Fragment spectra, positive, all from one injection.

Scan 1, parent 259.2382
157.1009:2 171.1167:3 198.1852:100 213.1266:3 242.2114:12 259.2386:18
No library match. Candidate ion formulas, none certain: C14H31N2O2+ (score 0.87, explains 42%). If right, neutral C14H30N2O2, [M+H]+. Under C14H31N2O2+: peaks explained: 242.2114 C14H28NO2+, 198.1852 C12H24NO+. Losses from the precursor: NH3 to 242.2114. Eluted at 6.9 min.

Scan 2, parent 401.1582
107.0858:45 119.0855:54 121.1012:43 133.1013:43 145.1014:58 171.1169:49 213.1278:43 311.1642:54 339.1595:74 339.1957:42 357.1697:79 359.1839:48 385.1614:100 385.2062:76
Ion formula probably C20H26NaO7+. A better scan would help confirm this. Eluted at 7.0 min.
Annotated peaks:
107.0858: C8H11+
119.0855: C9H11+
121.1012: C9H13+
133.1013: C10H13+
145.1014: C11H13+
171.1169: C13H15+
213.1278: C15H17O+

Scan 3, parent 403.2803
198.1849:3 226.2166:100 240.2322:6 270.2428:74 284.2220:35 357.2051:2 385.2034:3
Ion C20H39N2O6+, likely [M+H]+ of C20H38N2O6; structure open. Eluted at 8.2 min.
Chance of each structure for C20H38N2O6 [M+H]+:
CCCCCCCCCCCC(=O)N(CCO)CCN(CC(=O)O)CC(=O)O: 0.28
CCCCCCCCCCCC(=O)NCCN(CCOCC(=O)O)CC(=O)O: 0.08
something else: 0.64
Annotated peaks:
226.2166: C14H28NO+
240.2322: C15H30NO+
270.2428: C16H32NO2+
284.2220: C16H30NO3+

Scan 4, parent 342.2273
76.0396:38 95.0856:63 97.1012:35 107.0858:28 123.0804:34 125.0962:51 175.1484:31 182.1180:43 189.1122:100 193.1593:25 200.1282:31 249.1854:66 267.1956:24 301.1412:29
A weak lead: FA 16:2;O2 amide of glycine, C18H31NO5, [M+H]+. Eluted at 8.3 min.
Annotated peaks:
76.0396: C2H6NO2+
95.0856: C7H11+
97.1012: C7H13+
107.0858: C8H11+
123.0804: C8H11O+
125.0962: C8H13O+
175.1484: C13H19+
182.1180: C10H16NO2+
189.1122: C9H17O4+
193.1593: C13H21O+
200.1282: C10H18NO3+
249.1854: C16H25O2+ (C2H7NO3 lost)
267.1956: C16H27O3+ (C2H5NO2 lost)

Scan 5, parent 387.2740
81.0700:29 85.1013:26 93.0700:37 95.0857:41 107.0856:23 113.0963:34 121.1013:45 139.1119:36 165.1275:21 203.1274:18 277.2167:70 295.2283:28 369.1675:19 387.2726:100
Ion formula probably C21H39O6+. Eluted at 8.3 min.
Annotated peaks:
81.0700: C6H9+
85.1013: C6H13+
93.0700: C7H9+
95.0857: C7H11+
107.0856: C8H11+
113.0963: C7H13O+
121.1013: C9H13+
139.1119: C9H15O+
165.1275: C11H17O+
203.1274: C10H19O4+
277.2167: C18H29O2+
387.2726: C21H39O6+ precursor

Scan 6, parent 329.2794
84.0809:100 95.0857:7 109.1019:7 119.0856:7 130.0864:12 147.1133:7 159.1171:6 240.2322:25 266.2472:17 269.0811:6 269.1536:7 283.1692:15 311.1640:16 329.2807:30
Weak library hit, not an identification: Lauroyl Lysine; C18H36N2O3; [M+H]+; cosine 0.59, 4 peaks. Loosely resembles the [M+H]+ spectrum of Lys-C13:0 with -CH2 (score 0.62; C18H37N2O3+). Candidate ion formulas, none certain: C18H37N2O3+ (score 0.26, explains 61%). By mass alone: 147.1133 C6H15N2O2+, 130.0864 C6H12NO2+, 119.0856 C9H11+, 95.0857 C7H11+, 84.0809 C5H10N+. Often a marker: 84.0809 (lysine or pipecolate immonium); isomers are possible. Eluted at 8.6 min.

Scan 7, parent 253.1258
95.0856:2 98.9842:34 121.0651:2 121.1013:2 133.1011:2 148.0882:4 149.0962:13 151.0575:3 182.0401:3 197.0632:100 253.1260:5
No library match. Formula: undetermined. Losses from the precursor: C4H8 to 197.0632. By mass alone: 149.0962 C10H13O+. Eluted at 9.4 min.

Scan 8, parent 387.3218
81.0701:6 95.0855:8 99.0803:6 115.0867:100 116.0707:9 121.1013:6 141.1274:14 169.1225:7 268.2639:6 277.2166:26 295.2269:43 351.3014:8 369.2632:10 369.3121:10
Tentatively 3-hydroxyhexadecanoyl ornithine, CCCCCCCCCCCCCC(O)CC(=O)NC(CCCN)C(=O)O or a related isomer (C21H42N2O4, [M+H]+). Class: Carboxylic acids and derivatives. Eluted at 9.5 min.
Annotated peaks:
81.0701: C6H9+
95.0855: C7H11+
99.0803: C6H11O+
115.0867: C5H11N2O+
116.0707: C5H10NO2+
121.1013: C9H13+
141.1274: C9H17O+
169.1225: C10H17O2+
268.2639: C17H34NO+
277.2166: C18H29O2+
295.2269: C18H31O3+ (C3H12N2O lost)
351.3014: C21H39N2O2+ (2 H2O lost)
369.3121: C21H41N2O3+ (H2O lost)

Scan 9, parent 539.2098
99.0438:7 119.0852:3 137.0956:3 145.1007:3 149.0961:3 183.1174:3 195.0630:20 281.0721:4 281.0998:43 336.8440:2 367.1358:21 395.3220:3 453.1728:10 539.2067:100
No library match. Formula: undetermined. By mass alone: 149.0961 C10H13O+, 119.0852 C9H11+, 99.0438 C5H7O2+. Eluted at 9.9 min.

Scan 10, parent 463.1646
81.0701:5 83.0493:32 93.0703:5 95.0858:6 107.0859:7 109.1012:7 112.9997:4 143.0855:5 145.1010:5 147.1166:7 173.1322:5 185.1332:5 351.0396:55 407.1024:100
Ion formula probably C20H33O8P2+. A better scan would help confirm this. Eluted at 10.0 min.
Chance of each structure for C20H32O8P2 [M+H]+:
COP1(=O)OCC2(CO1)COP(=O)(Oc1ccc(C(C)(C)C)cc1C(C)(C)C)OC2 (in silico): 0.10
something else: 0.90
Annotated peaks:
81.0701: C6H9+
83.0493: C5H7O+
93.0703: C7H9+
95.0858: C7H11+
107.0859: C8H11+
109.1012: C8H13+
112.9997: CH6O4P+
143.0855: C11H11+
145.1010: C11H13+
147.1166: C11H15+
173.1322: C13H17+
185.1332: C14H17+
351.0396: C12H17O8P2+
407.1024: C16H25O8P2+ (C4H8 lost)

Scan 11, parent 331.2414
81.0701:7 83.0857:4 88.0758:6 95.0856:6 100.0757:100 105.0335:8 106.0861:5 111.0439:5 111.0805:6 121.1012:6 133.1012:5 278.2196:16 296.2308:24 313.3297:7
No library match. Formula: undetermined. By mass alone: 133.1012 C10H13+, 121.1012 C9H13+, 111.0805 C7H11O+, 106.0861 C4H12NO2+, 100.0757 C5H10NO+, 95.0856 C7H11+, 88.0758 C4H10NO+, 81.0701 C6H9+. Eluted at 10.2 min.

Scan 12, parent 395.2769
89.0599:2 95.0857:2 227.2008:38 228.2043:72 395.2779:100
Ion formula probably C21H40NaO5+. This ion alone may not settle the call. Eluted at 10.6 min.

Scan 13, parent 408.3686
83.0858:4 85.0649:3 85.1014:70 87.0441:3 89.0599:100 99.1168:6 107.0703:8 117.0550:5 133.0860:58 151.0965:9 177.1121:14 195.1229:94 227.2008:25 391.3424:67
Tentatively 2-[2-[2-(2-tetradecoxyethoxy)ethoxy]ethoxy]ethanol, CCCCCCCCCCCCCCOCCOCCOCCOCCO or a related isomer (C22H46O5, [M+NH4]+). Class: Organooxygen compounds. Eluted at 11.0 min.
Chance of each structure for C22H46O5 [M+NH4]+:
2-[2-[2-(2-tetradecoxyethoxy)ethoxy]ethoxy]ethanol, CCCCCCCCCCCCCCOCCOCCOCCOCCO: 0.67
something else: 0.33
Annotated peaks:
85.1014: C6H13+
99.1168: C7H15+
107.0703: C4H11O3+
117.0550: C5H9O3+
151.0965: C6H15O4+
195.1229: C8H19O5+
391.3424: C22H47O5+ (NH3 lost)

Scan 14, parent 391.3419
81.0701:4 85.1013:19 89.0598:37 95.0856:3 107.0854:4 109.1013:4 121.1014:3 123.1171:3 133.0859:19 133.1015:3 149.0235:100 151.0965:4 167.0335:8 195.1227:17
Ion formula C22H47O5+; adduct and structure open. Eluted at 11.1 min.

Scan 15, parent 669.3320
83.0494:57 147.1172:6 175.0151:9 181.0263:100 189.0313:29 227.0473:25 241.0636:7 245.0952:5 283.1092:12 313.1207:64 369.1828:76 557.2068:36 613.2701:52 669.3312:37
Ion C34H55O9P2+, likely [M+H]+ of C34H54O9P2; structure open. Eluted at 11.2 min.
Chance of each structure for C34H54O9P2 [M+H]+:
COP(=O)(OCC1(CO)COP(=O)(Oc2ccc(C(C)(C)C)cc2C(C)(C)C)OC1)Oc1ccc(C(C)(C)C)cc1C(C)(C)C (in silico): 0.19
something else: 0.81
Annotated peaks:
83.0494: C5H7O+
147.1172: C11H15+
175.0151: C6H8O4P+
181.0263: C5H10O5P+
189.0313: C7H10O4P+
227.0473: C10H12O4P+
241.0636: C11H14O4P+
283.1092: C14H20O4P+
313.1207: C15H22O5P+
369.1828: C19H30O5P+
557.2068: C26H39O9P2+
613.2701: C30H47O9P2+ (C4H8 lost)
669.3312: C34H55O9P2+ precursor

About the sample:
Source given for the study: environmental samples
Instrument: Q Exactive
Study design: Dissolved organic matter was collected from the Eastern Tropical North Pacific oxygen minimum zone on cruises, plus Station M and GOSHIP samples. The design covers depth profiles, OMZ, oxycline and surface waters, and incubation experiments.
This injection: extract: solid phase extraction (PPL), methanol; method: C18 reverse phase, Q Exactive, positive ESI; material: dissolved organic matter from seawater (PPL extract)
Dataset: Lab ETNP 2017 and 2018
